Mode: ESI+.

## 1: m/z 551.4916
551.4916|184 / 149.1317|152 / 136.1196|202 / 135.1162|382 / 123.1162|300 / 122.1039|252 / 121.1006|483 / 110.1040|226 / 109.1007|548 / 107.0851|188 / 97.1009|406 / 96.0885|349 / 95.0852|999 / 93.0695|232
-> By mass alone: 149.1317 C11H17+, 135.1162 C10H15+, 123.1162 C9H15+, 121.1006 C9H13+, 109.1007 C8H13+, 107.0851 C8H11+, 97.1009 C7H13+, 95.0852 C7H11+, 93.0695 C7H9+. Formula: undetermined. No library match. Retention time: 37.4 min.

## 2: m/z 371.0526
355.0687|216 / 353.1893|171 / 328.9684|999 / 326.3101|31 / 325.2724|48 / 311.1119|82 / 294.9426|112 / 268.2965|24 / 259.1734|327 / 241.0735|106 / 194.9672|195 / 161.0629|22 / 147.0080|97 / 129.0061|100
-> Reads as metal adduct ion. This scan alone may not settle the call. Retention time: 38.0 min.

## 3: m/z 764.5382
623.5191|42 / 535.1167|28 / 455.6621|29 / 417.2927|32 / 398.4875|28 / 364.9308|32 / 260.2143|35 / 198.9729|220 / 197.1311|34 / 186.0757|49 / 185.0762|124 / 184.0723|999 C5H15NO4P+ / 176.9953|31 / 100.1118|43 C6H14N+
-> [M+H]+ of PS 34:0, C40H78NO10P. This scan alone may not settle the call. Retention time: 38.0 min.

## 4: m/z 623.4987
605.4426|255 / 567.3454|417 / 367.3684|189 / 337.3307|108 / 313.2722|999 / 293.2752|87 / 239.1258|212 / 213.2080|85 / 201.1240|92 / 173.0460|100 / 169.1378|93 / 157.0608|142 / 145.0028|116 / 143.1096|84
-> Composition C41H67O4+; not identified further. This scan alone may not settle the call. Retention time: 38.1 min.

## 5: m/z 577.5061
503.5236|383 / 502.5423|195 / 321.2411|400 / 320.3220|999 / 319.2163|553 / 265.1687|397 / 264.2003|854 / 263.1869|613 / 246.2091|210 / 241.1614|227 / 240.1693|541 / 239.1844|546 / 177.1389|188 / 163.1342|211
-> Tentative composition C37H67O4+. The selected precursor is its M+2 isotope peak. Retention time: 38.3 min.

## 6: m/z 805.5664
755.0008|39 / 682.1060|29 / 622.4855|49 / 620.5258|126 / 409.4546|28 / 348.1529|40 / 344.2951|36 / 286.9613|135 / 244.9505|36 / 230.9347|49 / 214.9261|31 / 187.9057|29 / 185.0757|63 / 184.0722|999 C5H15NO4P+
-> Likely formula C42H78NO10P ([M+NH4]+, ion C42H82N2O10P+). Retention time: 38.5 min.

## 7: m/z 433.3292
367.1329|10 / 313.2729|17 / 296.1900|11 / 210.9489|101 / 208.9518|65 / 167.0319|16 / 149.0225|999 C8H5O3+ / 109.1011|12 / 98.9838|574 / 95.0849|14
-> Tentative composition C27H45O4+. Retention time: 38.7 min.
Ranked candidates for C27H44O4 [M+H]+: 2-O-decyl 1-O-nonyl benzene-1,2-dicarboxylate, CCCCCCCCCCOC(=O)c1ccccc1C(=O)OCCCCCCCCC (0.16); not listed (0.84)

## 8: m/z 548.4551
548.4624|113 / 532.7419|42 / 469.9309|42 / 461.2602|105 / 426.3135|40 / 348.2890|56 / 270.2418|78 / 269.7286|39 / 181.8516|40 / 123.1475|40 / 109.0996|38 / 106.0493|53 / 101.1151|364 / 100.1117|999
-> By mass alone: 106.0493 C3H8NO3+, 100.1117 C6H14N+. Formula: undetermined. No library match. Retention time: 38.7 min.

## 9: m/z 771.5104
599.4874|95 C35H67O7+ / 577.5072|170 / 576.5014|30 / 433.2312|29 / 339.2866|39 / 313.2718|54 C19H37O3+ / 222.0128|140 / 197.0062|125 / 196.0053|140 / 195.0018|999 C3H9NaO6P+ / 184.0725|72 / 176.9918|31 / 120.9656|57 / 95.0853|19
-> Tentative composition C40H77NaO10P+. Retention time: 38.8 min.

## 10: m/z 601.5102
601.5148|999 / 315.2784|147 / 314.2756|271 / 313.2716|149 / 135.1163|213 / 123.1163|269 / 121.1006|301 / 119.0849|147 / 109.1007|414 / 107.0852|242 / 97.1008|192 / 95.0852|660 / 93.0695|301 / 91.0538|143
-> By mass alone: 135.1163 C10H15+, 123.1163 C9H15+, 121.1006 C9H13+, 119.0849 C9H11+, 109.1007 C8H13+, 107.0852 C8H11+, 97.1008 C7H13+, 95.0852 C7H11+, 93.0695 C7H9+, 91.0538 C7H7+. Commonly read as 91.0538 (benzyl or tropylium), though other structures fit. Ranked ion formulas (unconfirmed): C34H69N2O6+ 0.48. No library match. Retention time: 38.8 min.

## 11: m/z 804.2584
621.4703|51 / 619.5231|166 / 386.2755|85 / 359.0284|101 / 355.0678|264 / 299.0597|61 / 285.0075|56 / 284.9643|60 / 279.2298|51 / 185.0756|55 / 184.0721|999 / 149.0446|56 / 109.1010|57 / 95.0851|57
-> By mass alone: 109.1010 C8H13+, 95.0851 C7H11+. Formula: undetermined. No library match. Retention time: 38.9 min.

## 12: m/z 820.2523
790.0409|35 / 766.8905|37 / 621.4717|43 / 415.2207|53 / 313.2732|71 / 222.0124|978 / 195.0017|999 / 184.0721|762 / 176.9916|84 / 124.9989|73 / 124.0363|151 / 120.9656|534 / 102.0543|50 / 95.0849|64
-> By mass alone: 102.0543 C4H8NO2+, 95.0849 C7H11+. Formula: undetermined. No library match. Retention time: 39.0 min.

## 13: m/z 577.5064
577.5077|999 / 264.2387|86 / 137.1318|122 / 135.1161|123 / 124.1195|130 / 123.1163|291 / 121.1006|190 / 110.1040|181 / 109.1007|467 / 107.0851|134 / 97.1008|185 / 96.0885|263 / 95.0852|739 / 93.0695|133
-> Tentative composition C37H67O4+. Retention time: 39.4 min.

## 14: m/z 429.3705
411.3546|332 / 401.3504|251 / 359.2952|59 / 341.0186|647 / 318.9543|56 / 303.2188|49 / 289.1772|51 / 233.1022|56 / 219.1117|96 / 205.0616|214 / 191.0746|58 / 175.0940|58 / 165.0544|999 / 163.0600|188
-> Composition C29H49O2+; not identified further. This scan alone may not settle the call. Much of the strong signal is not assigned to this ion. Retention time: 39.5 min.

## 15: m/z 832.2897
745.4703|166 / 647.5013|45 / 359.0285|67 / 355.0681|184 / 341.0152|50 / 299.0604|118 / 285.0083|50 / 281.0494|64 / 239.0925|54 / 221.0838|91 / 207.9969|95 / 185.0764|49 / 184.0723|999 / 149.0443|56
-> Reads as siloxane background ion. Retention time: 39.5 min.

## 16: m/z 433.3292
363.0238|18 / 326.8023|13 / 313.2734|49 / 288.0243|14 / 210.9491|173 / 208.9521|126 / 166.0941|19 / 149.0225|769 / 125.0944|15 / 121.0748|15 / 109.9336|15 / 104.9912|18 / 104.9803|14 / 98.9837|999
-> Tentative composition C27H45O4+. Much of the strong signal is not assigned to this ion. Retention time: 39.7 min.

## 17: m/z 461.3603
387.1691|36 / 341.3037|67 C21H41O3+ / 268.8395|23 / 255.1183|39 / 230.2835|24 / 209.7848|23 / 167.0327|106 C8H7O4+ / 155.1621|50 / 154.1583|181 / 149.0225|999 C8H5O3+ / 146.9978|23 / 119.0843|24 / 97.1014|25 / 95.0854|30
-> Likely formula C29H48O4 ([M+H]+, ion C29H49O4+). Retention time: 39.8 min.
Ranked candidates for C29H48O4 [M+H]+: 1-O-decyl 2-O-undecyl benzene-1,2-dicarboxylate, CCCCCCCCCCCOC(=O)c1ccccc1C(=O)OCCCCCCCCCC (0.23); 2-henicosoxycarbonylbenzoic acid, CCCCCCCCCCCCCCCCCCCCCOC(=O)c1ccccc1C(=O)O (0.11); not listed (0.66)

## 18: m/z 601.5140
601.5157|999 C39H69O4+ precursor / 265.2517|148 C18H33O+ / 263.2358|107 C18H31O+ / 163.1473|142 C12H19+ / 149.1319|149 C11H17+ / 137.1320|120 C10H17+ / 135.1162|255 C10H15+ / 123.1164|244 C9H15+ / 121.1008|373 C9H13+ / 109.1009|438 C8H13+ / 107.0852|181 C8H11+ / 97.1009|159 C7H13+ / 95.0853|695 C7H11+ / 93.0696|228 C7H9+
-> Likely formula C39H70O5 ([M+H-H2O]+, ion C39H69O4+). Retention time: 39.9 min.

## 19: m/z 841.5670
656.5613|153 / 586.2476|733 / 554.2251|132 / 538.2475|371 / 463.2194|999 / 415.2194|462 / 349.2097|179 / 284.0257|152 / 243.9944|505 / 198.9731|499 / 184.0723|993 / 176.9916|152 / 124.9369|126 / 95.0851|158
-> By mass alone: 95.0851 C7H11+. Formula: undetermined. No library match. Retention time: 39.9 min.

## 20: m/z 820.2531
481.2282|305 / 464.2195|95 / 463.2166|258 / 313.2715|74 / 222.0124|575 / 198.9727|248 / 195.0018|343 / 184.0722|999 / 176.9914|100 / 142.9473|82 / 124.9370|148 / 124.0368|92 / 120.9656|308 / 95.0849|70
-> By mass alone: 95.0849 C7H11+. Formula: undetermined. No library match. Retention time: 40.1 min.

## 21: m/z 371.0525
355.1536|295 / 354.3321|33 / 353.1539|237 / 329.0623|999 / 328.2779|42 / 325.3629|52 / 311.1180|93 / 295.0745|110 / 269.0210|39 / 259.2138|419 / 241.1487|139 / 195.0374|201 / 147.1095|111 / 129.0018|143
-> Reads as metal adduct ion. This scan alone may not settle the call. Retention time: 40.2 min.

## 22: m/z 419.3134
365.7570|38 / 360.8342|47 / 347.1218|42 / 291.1211|36 / 245.3051|40 / 226.0247|38 / 191.9388|43 / 165.9465|35 / 149.0225|999 C8H5O3+ / 137.1333|46 / 123.1164|95 C9H15+ / 95.0861|49
-> Composition C26H43O4+; not identified further. This scan alone may not settle the call. Retention time: 40.2 min.
Ranked candidates for C26H42O4 [M+H]+: Diisononyl phthalate, CC(C)CCCCCCOC(=O)c1ccccc1C(=O)OCCCCCCC(C)C (0.20); Octyl decyl phthalate, CCCCCCCCCCOC(=O)c1ccccc1C(=O)OCCCCCCCC (0.04); 2-O-(5-methylhexyl) 1-O-undecyl benzene-1,2-dicarboxylate, CCCCCCCCCCCOC(=O)c1ccccc1C(=O)OCCCCC(C)C (0.03); 1-O-dodecyl 2-O-(4-methylpentyl) benzene-1,2-dicarboxylate, CCCCCCCCCCCCOC(=O)c1ccccc1C(=O)OCCCC(C)C (0.03); 2-O-butan-2-yl 1-O-tetradecyl benzene-1,2-dicarboxylate, CCCCCCCCCCCCCCOC(=O)c1ccccc1C(=O)OC(C)CC (0.03); not listed (0.67)

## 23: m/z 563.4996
563.5003|999 C36H67O4+ precursor / 282.9736|328 / 256.9944|174 / 251.2356|274 C17H31O+ / 238.9835|197 / 149.1320|171 C11H17+ / 137.1317|225 C10H17+ / 135.1161|429 C10H15+ / 123.1161|289 C9H15+ / 121.1006|424 C9H13+ / 111.1165|223 C8H15+ / 109.1007|687 C8H13+ / 97.1008|330 C7H13+ / 95.0852|929 C7H11+
-> Tentative composition C36H67O4+. Retention time: 40.3 min.

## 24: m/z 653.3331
653.3334|714 C34H55O8P2+ precursor / 597.2726|139 C30H47O8P2+ (loss of C4H8) / 447.1678|999 C20H33O7P2+ / 417.1575|227 C19H31O6P2+ / 401.2076|172 / 391.1053|557 C16H25O7P2+ / 383.1965|340 C20H32O5P+ / 361.0956|126 C15H23O6P2+ / 353.1862|602 C19H30O4P+ / 323.1759|216 C18H28O3P+ / 245.0926|397 C11H18O4P+ / 241.0612|179 C11H14O4P+ / 189.0303|168 C7H10O4P+ / 117.0096|456
-> Tentative composition C34H55O8P2+. Retention time: 40.5 min.

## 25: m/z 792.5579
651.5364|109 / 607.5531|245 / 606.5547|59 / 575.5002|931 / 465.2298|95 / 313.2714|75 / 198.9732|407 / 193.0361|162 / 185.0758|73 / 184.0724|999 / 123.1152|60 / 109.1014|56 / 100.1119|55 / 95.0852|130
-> By mass alone: 109.1014 C8H13+, 100.1119 C6H14N+, 95.0852 C7H11+. Formula: undetermined. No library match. Retention time: 40.5 min.

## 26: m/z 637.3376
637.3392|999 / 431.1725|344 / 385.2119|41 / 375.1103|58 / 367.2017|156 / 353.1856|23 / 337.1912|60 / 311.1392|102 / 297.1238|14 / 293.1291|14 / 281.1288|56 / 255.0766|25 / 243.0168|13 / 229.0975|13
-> Ranked ion formulas (unconfirmed): C34H55O7P2+ 0.63. Top candidate: [M+H]+ of C34H54O7P2. Assuming C34H55O7P2+: main product ions: 431.1725 C20H33O6P2+, 375.1103 C16H25O6P2+, 367.2017 C20H32O4P+, 353.1856 C19H30O4P+, 337.1912 C19H30O3P+, 311.1392 C16H24O4P+, 297.1238 C15H22O4P+, 281.1288 C15H22O3P+, 255.0766 C12H16O4P+. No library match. Retention time: 40.5 min.

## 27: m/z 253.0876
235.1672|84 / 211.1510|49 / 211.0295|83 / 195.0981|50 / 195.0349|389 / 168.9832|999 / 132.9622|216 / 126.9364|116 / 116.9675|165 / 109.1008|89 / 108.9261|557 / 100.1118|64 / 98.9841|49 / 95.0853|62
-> By mass alone: 109.1008 C8H13+, 95.0853 C7H11+. Formula: undetermined. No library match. Retention time: 41.1 min.

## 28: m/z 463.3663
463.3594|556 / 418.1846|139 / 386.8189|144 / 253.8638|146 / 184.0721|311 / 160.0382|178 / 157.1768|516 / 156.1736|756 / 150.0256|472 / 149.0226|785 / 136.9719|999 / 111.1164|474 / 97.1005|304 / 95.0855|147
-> By mass alone: 156.1736 C10H22N+, 111.1164 C8H15+, 97.1005 C7H13+, 95.0855 C7H11+. Formula: undetermined. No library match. Retention time: 41.1 min.

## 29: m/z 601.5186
601.5153|999 C39H69O4+ precursor / 313.2719|160 C19H37O3+ / 163.1472|180 C12H19+ / 149.1316|117 C11H17+ / 135.1161|216 C10H15+ / 123.1162|201 C9H15+ / 121.1006|369 C9H13+ / 119.0851|89 C9H11+ / 109.1008|401 C8H13+ / 107.0851|250 C8H11+ / 97.1008|176 C7H13+ / 95.0852|606 C7H11+ / 93.0695|315 C7H9+ / 91.0539|85 C7H7+
-> Likely formula C39H70O5 ([M+H-H2O]+, ion C39H69O4+). Retention time: 41.2 min.

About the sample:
Organism or sample type: Mus musculus
MS platform: LTQ Orbitrap Velos Pro
This injection: method: lipidomics LC-MS/MS positive mode, LTQ Orbitrap Velos Pro; material: lung; time: 1 days
Dataset: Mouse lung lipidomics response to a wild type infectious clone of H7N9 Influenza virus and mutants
